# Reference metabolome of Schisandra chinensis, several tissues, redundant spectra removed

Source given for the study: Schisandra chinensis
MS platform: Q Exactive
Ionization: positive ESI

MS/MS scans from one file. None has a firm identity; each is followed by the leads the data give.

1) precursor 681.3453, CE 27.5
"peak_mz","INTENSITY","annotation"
"61.0293","4","C2H5O2+"
"67.0551","3","C5H7+"
"69.0343","2","C4H5O+"
"73.0291","3","C3H5O2+"
"79.0550","2","C6H7+"
"81.0341","3","C5H5O+"
"81.0706","4","C6H9+"
"85.0290","4","C4H5O2+"
"91.0396","2","C3H7O3+"
"91.0547","3","C7H7+"
"93.0704","3","C7H9+"
"97.0290","3","C5H5O2+"
"107.0857","2","C8H11+"
"119.0858","2","C9H11+"
"243.0837","2","C9H16NaO6+"
"453.2100","5","C21H34NaO9+"
"469.2040","7","C21H34NaO10+"
"681.3444","100","precursor"
Result: Likely formula C33H54O13 ([M+Na]+, ion C33H54NaO13+). Estimated probability 0.79.

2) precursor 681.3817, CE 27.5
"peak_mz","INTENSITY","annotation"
"231.0997","6","C12H16NaO3+"
"335.2186","4",""
"456.3213","16","C27H45NaO4+•"
"457.3247","3",""
"459.2748","3",""
"472.3189","5",""
"473.3231","4","C27H46NaO5+"
"482.3026","4",""
"483.3105","3",""
"500.3112","15","C28H45NaO6+•"
"501.3177","8",""
"519.3209","3",""
"619.3804","15",""
"635.3745","7",""
"645.3627","5",""
"663.3712","68","C34H56NaO11+"
"664.3752","13",""
"681.3822","100","precursor"
Result: Best ion formula, uncertain: C34H58NaO12+. Estimated probability 0.66.

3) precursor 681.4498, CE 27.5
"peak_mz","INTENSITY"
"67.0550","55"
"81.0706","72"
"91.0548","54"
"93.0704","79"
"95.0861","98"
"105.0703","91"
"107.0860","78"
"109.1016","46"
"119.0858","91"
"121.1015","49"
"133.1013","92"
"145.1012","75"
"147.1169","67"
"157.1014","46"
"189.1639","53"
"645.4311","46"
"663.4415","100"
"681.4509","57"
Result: Neutral losses: H2O to 663.4415, 2 H2O to 645.4311. Fragments with one fitting formula: 157.1014 C12H13+, 147.1169 C11H15+, 145.1012 C11H13+, 133.1013 C10H13+, 121.1015 C9H13+, 119.0858 C9H11+, 109.1016 C8H13+, 107.0860 C8H11+, 105.0703 C8H9+, 95.0861 C7H11+, 93.0704 C7H9+, 91.0548 C7H7+. Commonly read as 91.0548 (benzyl or tropylium), though other structures fit. Formula candidates: C45H61O5+ (score 0.36, explains 86%).

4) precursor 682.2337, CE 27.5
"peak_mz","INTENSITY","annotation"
"129.0700","3",""
"135.0442","3",""
"151.0390","100","C8H7O3+"
"157.0648","5","C11H9O+"
"187.0754","3",""
"215.0702","10","C13H11O3+"
"233.0808","6","C13H13O4+"
"353.1016","6","C20H17O6+"
"371.1122","38","C20H19O7+"
"372.1157","3",""
Result: Likely formula C31H36O16 ([M+NH4]+, ion C31H40NO16+). Estimated probability 0.82.

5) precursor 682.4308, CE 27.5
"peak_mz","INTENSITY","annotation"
"67.0550","24","C5H7+"
"81.0706","83","C6H9+"
"83.0498","100","C5H7O+"
"91.0548","28","C7H7+"
"93.0705","34","C7H9+"
"95.0861","73","C7H11+"
"105.0703","42","C8H9+"
"107.0859","30","C8H11+"
"119.0858","47","C9H11+"
"133.1013","22","C10H13+"
"137.1325","50","C10H17+"
"145.1013","29","C11H13+"
"157.1014","24","C12H13+"
"159.1169","27","C12H15+"
"289.1801","38","C18H25O3+"
"571.3413","22","C37H47O5+"
"611.3733","25","C40H51O5+"
"629.3845","22","C40H53O6+"
Result: Best ion formula, uncertain: C40H60NO8+. Estimated probability 0.60.
Structure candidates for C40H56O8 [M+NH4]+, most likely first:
  Bisandrographolide A, C=C1CCC2C(C)(CO)C(O)CCC2(C)C1C=CC1=CC(C(CC2C(=C)CCC3C(C)(CO)C(O)CCC23C)C2=CCOC2=O)OC1=O (38%)
  something else (62%)

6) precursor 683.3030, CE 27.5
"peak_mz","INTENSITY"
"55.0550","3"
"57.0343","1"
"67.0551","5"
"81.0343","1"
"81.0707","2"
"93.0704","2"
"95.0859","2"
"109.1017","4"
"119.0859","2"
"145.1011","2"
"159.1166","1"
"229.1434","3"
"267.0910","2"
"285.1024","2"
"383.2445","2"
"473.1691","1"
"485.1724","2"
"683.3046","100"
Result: Fragments with one fitting formula: 145.1011 C11H13+, 119.0859 C9H11+, 109.1017 C8H13+, 95.0859 C7H11+, 93.0704 C7H9+.

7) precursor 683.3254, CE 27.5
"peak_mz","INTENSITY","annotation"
"61.0293","4","C2H5O2+"
"67.0551","4","C5H7+"
"81.0342","4","C5H5O+"
"81.0705","4","C6H9+"
"85.0291","5","C4H5O2+"
"91.0546","3","C7H7+"
"97.0289","4","C5H5O2+"
"105.0703","4","C8H9+"
"109.1014","4","C8H13+"
"133.1015","4","C10H13+"
"134.0600","3",""
"206.0815","3",""
"455.1887","7","C20H32NaO10+"
"469.2044","7","C21H34NaO10+"
"486.3582","8",""
"504.3674","3",""
"522.3787","9",""
"683.3239","100","precursor"
Result: Likely formula C32H52O14 ([M+Na]+, ion C32H52NaO14+). Estimated probability 0.96.

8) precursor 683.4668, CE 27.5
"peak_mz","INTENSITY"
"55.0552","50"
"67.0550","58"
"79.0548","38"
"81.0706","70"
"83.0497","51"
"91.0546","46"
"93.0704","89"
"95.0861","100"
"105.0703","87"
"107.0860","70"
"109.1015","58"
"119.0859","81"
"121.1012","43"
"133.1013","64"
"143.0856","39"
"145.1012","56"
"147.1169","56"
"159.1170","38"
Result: Formula candidates: C45H63O5+ (score 0.75, explains 81%). The first would be C45H62O5 as [M+H]+. Under C45H63O5+: fragments: 159.1170 C12H15+, 147.1169 C11H15+, 145.1012 C11H13+, 143.0856 C11H11+, 133.1013 C10H13+, 121.1012 C9H13+, 119.0859 C9H11+, 109.1015 C8H13+, 107.0860 C8H11+, 105.0703 C8H9+, 95.0861 C7H11+, 93.0704 C7H9+, 91.0546 C7H7+, 83.0497 C5H7O+, 81.0706 C6H9+, 79.0548 C6H7+, 67.0550 C5H7+, 55.0552 C4H7+.

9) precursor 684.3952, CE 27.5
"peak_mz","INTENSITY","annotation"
"55.0551","12","C4H7+"
"67.0551","30","C5H7+"
"79.0549","50","C6H7+"
"81.0706","33","C6H9+"
"91.0548","34","C7H7+"
"93.0705","41","C7H9+"
"95.0496","14","C6H7O+"
"95.0861","21","C7H11+"
"105.0703","31","C8H9+"
"107.0859","10","C8H11+"
"119.0859","16","C9H11+"
"129.0702","10","C10H9+"
"147.1170","27","C11H15+"
"171.1171","19","C13H15+"
"207.1379","24","C13H19O2+"
"281.1747","50","C16H25O4+"
"487.3053","100","C29H43O6+"
"488.3094","12",""
Result: Likely formula C35H54O12 ([M+NH4]+, ion C35H58NO12+). Estimated probability 0.76.

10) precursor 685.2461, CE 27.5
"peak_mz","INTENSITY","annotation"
"69.0495","5",""
"235.0757","2","C16H11O2+"
"239.1073","2","C16H15O2+"
"265.0867","2","C17H13O3+"
"267.1018","5","C17H15O3+"
"285.0767","2","C16H13O5+"
"295.0970","2","C18H15O4+"
"297.1112","9","C16H18NaO4+"
"299.0923","3","C17H15O5+"
"325.1068","10","C19H17O5+"
"327.0864","3","C18H15O6+"
"327.1232","2","C19H19O5+"
"328.0937","2","C18H16O6+•"
"357.1360","2",""
"359.1138","2","C19H19O7+"
"423.1416","19","C22H24NaO7+"
"585.1945","3","C28H34NaO12+"
"685.2451","100","precursor"
Result: Best ion formula, uncertain: C33H42NaO14+. Estimated probability 0.81.
Structure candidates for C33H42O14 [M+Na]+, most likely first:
  Azadirachtin H, CC=C(C)C(=O)OC1CC(OC(C)=O)C2(C(=O)OC)COC3C2C12COC(O)C2C(C)(C12OC1(C)C1CC2OC2OC=CC21O)C3O (8%)
  azadirachtin B, CC=C(C)C(=O)OC1CC(O)C23COC(C(=O)OC)C2C(C)(C24OC2(C)C2CC4OC4OC=CC42O)C(O)C2OCC1(C(=O)OC)C23 (6%)
  CC=C(C)C(=O)OC1CC(O)C2(C(=O)OC)COC3C2C12COC(C(=O)OC)C2C(C)(C12OC1(C)C1CC2OC2OC=CC21O)C3O (4%)
  something else (82%)

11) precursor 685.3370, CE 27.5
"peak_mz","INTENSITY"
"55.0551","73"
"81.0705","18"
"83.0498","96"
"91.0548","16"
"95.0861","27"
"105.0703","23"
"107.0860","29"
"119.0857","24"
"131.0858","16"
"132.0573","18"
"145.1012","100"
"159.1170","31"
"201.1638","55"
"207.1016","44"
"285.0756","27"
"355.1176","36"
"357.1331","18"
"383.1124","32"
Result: Fragments with one fitting formula: 159.1170 C12H15+, 145.1012 C11H13+, 131.0858 C10H11+, 119.0857 C9H11+, 107.0860 C8H11+, 105.0703 C8H9+, 95.0861 C7H11+, 91.0548 C7H7+, 81.0705 C6H9+. Commonly read as 91.0548 (benzyl or tropylium), though other structures fit.

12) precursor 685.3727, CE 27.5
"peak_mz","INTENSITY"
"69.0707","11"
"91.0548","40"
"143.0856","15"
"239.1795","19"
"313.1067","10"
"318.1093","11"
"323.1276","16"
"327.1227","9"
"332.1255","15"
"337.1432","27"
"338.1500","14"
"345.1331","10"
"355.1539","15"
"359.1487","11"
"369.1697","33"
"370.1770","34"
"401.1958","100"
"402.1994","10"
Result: Formula candidates: C42H53O8+ (score 0.75, explains 92%). The first would be C42H52O8 as [M+H]+. Under C42H53O8+: fragment formulas: 401.1958 C23H29O6+, 369.1697 C22H25O5+, 359.1487 C20H23O6+, 355.1539 C21H23O5+, 345.1331 C19H21O6+, 337.1432 C21H21O4+, 327.1227 C19H19O5+, 323.1276 C20H19O4+, 313.1067 C18H17O5+, 239.1795 C18H23+, 143.0856 C11H11+, 91.0548 C7H7+, 69.0707 C5H9+.

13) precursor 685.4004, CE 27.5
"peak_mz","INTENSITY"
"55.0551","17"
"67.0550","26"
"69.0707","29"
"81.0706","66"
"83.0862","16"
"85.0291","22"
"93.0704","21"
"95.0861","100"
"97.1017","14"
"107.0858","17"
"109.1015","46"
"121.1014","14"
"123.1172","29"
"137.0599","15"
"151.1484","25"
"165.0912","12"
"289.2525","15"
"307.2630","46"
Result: Fragments with one fitting formula: 151.1484 C11H19+, 137.0599 C8H9O2+, 123.1172 C9H15+, 121.1014 C9H13+, 109.1015 C8H13+, 107.0858 C8H11+, 97.1017 C7H13+, 95.0861 C7H11+, 93.0704 C7H9+.

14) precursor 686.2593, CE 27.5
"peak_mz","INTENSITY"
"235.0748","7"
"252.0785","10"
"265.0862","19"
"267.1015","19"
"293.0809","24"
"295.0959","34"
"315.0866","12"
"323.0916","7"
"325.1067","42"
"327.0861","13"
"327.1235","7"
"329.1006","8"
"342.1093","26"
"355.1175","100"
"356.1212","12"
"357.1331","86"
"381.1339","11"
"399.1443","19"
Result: No annotation.

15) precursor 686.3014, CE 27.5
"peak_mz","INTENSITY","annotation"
"71.0499","11","C4H7O+"
"85.0290","12","C4H5O2+"
"103.0547","8","C8H7+"
"131.0492","17","C9H7O+"
"137.0597","30","C8H9O2+"
"151.0753","15","C9H11O2+"
"161.0595","4",""
"163.0754","41","C10H11O2+"
"175.0754","6","C11H11O2+"
"177.0910","100","C11H13O2+"
"178.0946","5",""
"189.0910","3",""
"195.1017","4",""
"221.1171","20","C13H17O3+"
"287.1277","5","C17H19O4+"
"313.1432","5","C19H21O4+"
"331.1541","17","C19H23O5+"
"343.1532","5",""
Result: [M+NH4]+ of C32H44O15; a weak lead is COc1cc(C2Oc3c(OC)cc(CCCOC4OC(CO)C(O)C(O)C4O)cc3C2COC2OC(C)C(O)C(O)C2O)ccc1O or something close to it. Class: 2-arylbenzofuran flavonoids. Estimated probability 0.53.
Structure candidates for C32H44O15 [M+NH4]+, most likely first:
  COc1cc(C2Oc3c(OC)cc(CCCO)cc3C2COC2OC(COC3OC(C)C(O)C(O)C3O)C(O)C(O)C2O)ccc1O (18%)
  COc1cc(C2Oc3c(OC)cc(CCCOC4OC(CO)C(O)C(O)C4O)cc3C2COC2OC(C)C(O)C(O)C2O)ccc1O (14%)
  COc1cc(C2Oc3c(OC)cc(CCCO)cc3C2COC2OC(CO)C(O)C(O)C2O)ccc1OC1OC(C)C(O)C(O)C1O (in silico) (6%)
  something else (62%)

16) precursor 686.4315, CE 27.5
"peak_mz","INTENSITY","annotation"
"57.0708","34","C4H9+"
"61.0293","12","C2H5O2+"
"67.0551","13","C5H7+"
"69.0706","7","C5H9+"
"71.0863","27","C5H11+"
"81.0706","18","C6H9+"
"83.0862","11","C6H11+"
"85.0291","14","C4H5O2+"
"85.1018","19","C6H13+"
"91.0395","13","C3H7O3+"
"95.0861","24","C7H11+"
"97.1017","9","C7H13+"
"109.1015","12","C8H13+"
"145.0498","7","C6H9O4+"
"163.0602","11","C6H11O5+"
"253.2526","22","C17H33O+"
"327.2893","100","C20H39O3+"
"345.2998","27","C20H41O4+"
Result: Best ion formula, uncertain: C32H64NO14+.

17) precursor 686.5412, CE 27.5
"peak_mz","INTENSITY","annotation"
"55.0550","5","C4H7+"
"57.0708","30","C4H9+"
"67.0550","6","C5H7+"
"69.0703","8","C5H9+"
"69.0733","6",""
"71.0864","28","C5H11+"
"73.0656","10","C4H9O+"
"81.0707","6","C6H9+"
"83.0862","6","C6H11+"
"85.1018","17","C6H13+"
"87.0447","12","C4H7O2+"
"89.0604","100","C4H9O2+"
"93.0705","7","C7H9+"
"95.0861","6","C7H11+"
"97.1018","6","C7H13+"
"117.0914","6","C6H13O2+"
"133.0861","55","C6H13O3+"
"177.1122","17","C8H17O4+"
Result: [M+NH4]+ of C35H72O11; a weak lead is CCCCCCCCCCCCCCCOCCOCCOCCOCCOCCOCCOCCOCCOCCOCCO or something close to it. Estimated probability 0.52.
Structure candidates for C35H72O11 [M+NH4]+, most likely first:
  CCCCCCCCCCCCCCCOCCOCCOCCOCCOCCOCCOCCOCCOCCOCCO (40%)
  something else (60%)

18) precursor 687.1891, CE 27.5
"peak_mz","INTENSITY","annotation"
"107.0108","12","C4H4NaO2+"
"107.0496","1",""
"137.0598","2","C8H9O2+"
"151.0395","1",""
"173.0211","31","C8H6NaO3+"
"174.0249","1",""
"257.0420","4","C12H10NaO5+"
"317.0847","4","C11H18NaO9+"
"392.0866","6","C20H17NaO7+•"
"393.0941","3","C20H18NaO7+"
"555.1526","1",""
"687.1888","100","precursor"
Result: Best ion formula, uncertain: C31H36NaO16+. Estimated probability 0.64.

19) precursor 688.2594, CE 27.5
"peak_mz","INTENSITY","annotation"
"85.0291","8","C4H5O2+"
"167.0707","5","C9H11O3+"
"253.0857","5","C16H13O3+"
"267.1020","5","C17H15O3+"
"271.0588","5",""
"281.0820","6","C17H13O4+"
"283.0963","6","C17H15O4+"
"285.0765","5","C16H13O5+"
"311.0918","14","C18H15O5+"
"313.1070","7","C18H17O5+"
"314.0778","8",""
"315.0862","5","C17H15O6+"
"325.1070","7","C19H17O5+"
"343.1176","22","C19H19O6+"
"345.0966","7","C18H17O7+"
"357.1316","6",""
"387.1436","100","C21H23O7+"
"388.1467","9",""
Result: Best ion formula, uncertain: C34H42NO14+. Estimated probability 0.58.

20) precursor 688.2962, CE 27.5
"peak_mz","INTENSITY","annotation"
"53.0395","4","C4H5+"
"95.0497","7","C6H7O+"
"105.0339","100","C7H5O+"
"491.2064","15","C29H31O7+"
Result: Best ion formula, uncertain: C35H46NO13+. Estimated probability 0.81.

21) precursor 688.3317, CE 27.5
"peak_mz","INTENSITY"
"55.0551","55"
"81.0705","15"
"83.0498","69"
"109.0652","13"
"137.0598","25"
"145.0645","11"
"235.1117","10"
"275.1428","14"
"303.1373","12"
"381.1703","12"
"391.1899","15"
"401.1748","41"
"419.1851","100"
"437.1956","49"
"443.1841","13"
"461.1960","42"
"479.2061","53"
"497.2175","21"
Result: Fragments with one fitting formula: 109.0652 C7H9O+.

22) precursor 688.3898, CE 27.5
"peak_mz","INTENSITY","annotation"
"67.0551","50","C5H7+"
"79.0549","73","C6H7+"
"81.0342","62","C5H5O+"
"81.0706","44","C6H9+"
"91.0548","69","C7H7+"
"93.0704","58","C7H9+"
"95.0498","35","C6H7O+"
"95.0861","26","C7H11+"
"105.0704","42","C8H9+"
"119.0859","30","C9H11+"
"147.1169","35","C11H15+"
"193.1227","36","C12H17O2+"
"211.1329","47","C12H19O3+"
"267.1593","41","C15H23O4+"
"281.1748","72","C16H25O4+"
"285.1694","37","C15H25O5+"
"473.2894","100",""
"491.3005","85","C28H43O7+"
Result: Likely formula C34H54O13 ([M+NH4]+, ion C34H58NO13+). Estimated probability 0.88.

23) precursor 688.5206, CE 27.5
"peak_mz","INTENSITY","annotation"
"57.0708","32","C4H9+"
"69.0706","4",""
"71.0863","28","C5H11+"
"73.0656","9","C4H9O+"
"85.1019","17","C6H13+"
"86.0969","4",""
"87.0447","10","C4H7O2+"
"89.0603","100","C4H9O2+"
"97.1016","4","C7H13+"
"99.1175","4",""
"117.0913","8","C6H13O2+"
"133.0861","51","C6H13O3+"
"169.1956","4","C12H25+"
"177.1123","19","C8H17O4+"
"184.0734","12","C9H12O4+•"
"221.1390","4",""
"257.2474","7","C16H33O2+"
"301.2730","4",""
Result: [M+NH4]+ of C34H70O12; a weak lead is CCCCCCCCCCCCOCCOCCOCCOCCOCCOCCOCCOCCOCCOCCOCCO or something close to it. Class: Organooxygen compounds. Estimated probability 0.56.
Structure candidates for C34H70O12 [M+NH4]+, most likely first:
  CCCCCCCCCCCCOCCOCCOCCOCCOCCOCCOCCOCCOCCOCCOCCO (56%)
  something else (44%)

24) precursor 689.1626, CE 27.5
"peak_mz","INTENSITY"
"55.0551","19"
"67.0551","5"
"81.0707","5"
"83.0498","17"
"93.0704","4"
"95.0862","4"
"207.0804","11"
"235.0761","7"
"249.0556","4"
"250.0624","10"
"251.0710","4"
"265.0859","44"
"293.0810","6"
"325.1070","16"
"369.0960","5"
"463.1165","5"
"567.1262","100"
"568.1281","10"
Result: Fragments with one fitting formula: 83.0498 C5H7O+. Formula candidates: C22H33N4O21+ (score 0.13, explains 87%).

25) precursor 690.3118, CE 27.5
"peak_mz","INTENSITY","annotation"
"81.0706","28","C6H9+"
"109.0651","19","C7H9O+"
"123.0807","13","C8H11O+"
"137.0598","47","C8H9O2+"
"145.0648","15","C10H9O+"
"171.0807","15","C12H11O+"
"235.1118","16","C17H15O+"
"261.1276","14","C19H17O+"
"275.1427","21","C20H19O+"
"303.1377","15","C21H19O2+"
"401.1747","46",""
"419.1852","100","C26H27O5+"
"437.1958","49","C26H29O6+"
"443.1846","14",""
"461.1958","47",""
"479.2064","52","C28H31O7+"
"497.2170","19","C28H33O8+"
"655.2744","13","C35H43O12+"
Result: Best ion formula, uncertain: C35H48NO13+. Estimated probability 0.63.
